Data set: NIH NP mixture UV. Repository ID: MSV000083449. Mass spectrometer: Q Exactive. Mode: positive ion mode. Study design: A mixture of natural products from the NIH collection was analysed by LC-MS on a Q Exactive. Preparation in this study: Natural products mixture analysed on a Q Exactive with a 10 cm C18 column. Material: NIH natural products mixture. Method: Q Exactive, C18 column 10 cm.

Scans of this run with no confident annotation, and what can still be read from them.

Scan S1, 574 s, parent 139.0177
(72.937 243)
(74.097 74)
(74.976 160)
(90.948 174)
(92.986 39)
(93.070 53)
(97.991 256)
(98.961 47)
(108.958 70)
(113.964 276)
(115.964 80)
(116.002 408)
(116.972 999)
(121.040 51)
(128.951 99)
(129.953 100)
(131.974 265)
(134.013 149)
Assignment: Reads as inorganic or metal-containing ion. Estimated probability 0.80.

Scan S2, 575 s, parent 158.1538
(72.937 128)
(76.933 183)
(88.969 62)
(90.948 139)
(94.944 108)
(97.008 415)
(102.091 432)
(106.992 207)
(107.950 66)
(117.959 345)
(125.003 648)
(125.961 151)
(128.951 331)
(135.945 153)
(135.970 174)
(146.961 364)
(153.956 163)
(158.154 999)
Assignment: Best ion formula, uncertain: C9H20NO+. Much of the strong signal is not assigned to this ion.

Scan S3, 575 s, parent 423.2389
(144.081 370) C10H10N+
(185.107 318) C12H13N2+
(211.089 22)
(213.102 22)
(256.108 43) C14H14N3O2+
(282.160 251) C17H20N3O+
(310.155 999) C18H20N3O2+
(311.158 25)
(338.148 45)
(423.238 183) C24H31N4O3+ (precursor)
Assignment: Likely CC(C)C(C(=O)NC1CCCC1)N1C(=O)N2CCc3c([nH]c4ccccc34)C2(C)C1=O or a close isomer (C24H30N4O3, [M+H]+). Estimated probability 0.80.
Candidates for C24H30N4O3 [M+H]+, with the chance of each: CC(C)C(C(=O)NC1CCCC1)N1C(=O)N2CCc3c([nH]c4ccccc34)C2(C)C1=O (80%); none of these (20%)

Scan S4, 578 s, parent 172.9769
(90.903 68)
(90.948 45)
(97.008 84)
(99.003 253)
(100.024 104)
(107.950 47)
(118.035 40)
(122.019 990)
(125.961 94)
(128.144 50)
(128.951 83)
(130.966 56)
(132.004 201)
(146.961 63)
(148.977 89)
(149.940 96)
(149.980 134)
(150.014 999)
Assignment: Reads as inorganic or metal-containing ion. Estimated probability 0.80.

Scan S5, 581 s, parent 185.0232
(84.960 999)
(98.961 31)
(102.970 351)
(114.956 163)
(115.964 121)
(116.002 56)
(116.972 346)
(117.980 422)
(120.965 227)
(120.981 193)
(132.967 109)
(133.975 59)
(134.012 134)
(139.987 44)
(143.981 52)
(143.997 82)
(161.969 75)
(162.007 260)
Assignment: Reads as inorganic or metal-containing ion. Estimated probability 0.80.

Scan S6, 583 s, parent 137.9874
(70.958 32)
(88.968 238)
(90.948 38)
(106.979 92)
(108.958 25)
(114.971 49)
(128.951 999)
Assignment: Reads as inorganic or metal-containing ion. Estimated probability 0.80.

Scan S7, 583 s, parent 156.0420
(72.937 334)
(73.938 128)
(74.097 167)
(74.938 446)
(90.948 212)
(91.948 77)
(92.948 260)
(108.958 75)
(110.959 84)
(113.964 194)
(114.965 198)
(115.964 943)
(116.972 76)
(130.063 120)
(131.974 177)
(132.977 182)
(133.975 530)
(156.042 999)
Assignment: Reads as inorganic or metal-containing ion. Estimated probability 0.80.

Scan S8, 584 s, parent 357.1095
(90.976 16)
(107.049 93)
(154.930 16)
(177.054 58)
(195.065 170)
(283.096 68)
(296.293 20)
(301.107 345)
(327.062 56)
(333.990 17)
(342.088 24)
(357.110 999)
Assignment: Ranked ion formulas (unconfirmed): C18H22KO5+ 0.24.
